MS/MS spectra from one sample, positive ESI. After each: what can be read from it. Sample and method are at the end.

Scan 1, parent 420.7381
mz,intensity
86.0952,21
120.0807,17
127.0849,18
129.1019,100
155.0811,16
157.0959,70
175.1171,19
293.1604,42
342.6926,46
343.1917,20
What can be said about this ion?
Losses from the precursor: C6H6 to 342.6926. By mass alone: 86.0952 C5H12N+. Possible markers: 86.0952 (leucine or isoleucine immonium). No confident formula. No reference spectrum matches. tR 1.0 min.

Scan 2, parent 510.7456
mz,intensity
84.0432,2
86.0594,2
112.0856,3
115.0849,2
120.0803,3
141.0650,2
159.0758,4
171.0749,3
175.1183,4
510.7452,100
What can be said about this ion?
By mass alone: 141.0650 C6H9N2O2+, 86.0594 C4H8NO+. No confident formula. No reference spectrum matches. tR 0.7 min.

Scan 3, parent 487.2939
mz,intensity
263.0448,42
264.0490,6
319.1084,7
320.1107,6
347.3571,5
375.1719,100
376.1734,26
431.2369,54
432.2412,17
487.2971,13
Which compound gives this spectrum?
Likely formula C29H43O4P ([M+H]+, ion C29H44O4P+). This scan alone may not settle the call. (p = 0.78). tR 6.2 min.
Possible structures for C29H43O4P [M+H]+ (probability): CC(C)(C)c1cc2c(c(C(C)(C)C)c1)OP(=O)(O)Oc1c(cc(C(C)(C)C)cc1C(C)(C)C)C2: 31%; C=CC(C)(C)c1ccc(OP(=O)(O)Oc2ccc(C(C)(C)C)cc2C(C)(C)C)c(C(C)(C)C)c1: 3%; none of these: 66%
Assigned peaks: m/z 487.2971 precursor; m/z 375.1719 C21H28O4P+; m/z 319.1084 C17H20O4P+; m/z 263.0448 C13H12O4P+

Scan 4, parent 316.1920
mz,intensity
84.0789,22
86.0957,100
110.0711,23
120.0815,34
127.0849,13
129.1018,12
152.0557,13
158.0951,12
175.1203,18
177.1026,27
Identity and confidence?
By mass alone: 86.0957 C5H12N+. Possible markers: 86.0957 (leucine or isoleucine immonium). No confident formula. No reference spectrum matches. tR 0.9 min.

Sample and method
Study organism: Homo sapiens
Instrument: maXis
Extract: SPE, 100% methanol elution
Strain: Klebsiella oxytoca MIT 10-5245
Material: culture supernatant
Setting: aerobic
Medium: reinforced clostridial medium
Method: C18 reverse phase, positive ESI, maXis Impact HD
Title: HMP cultures full set
MassIVE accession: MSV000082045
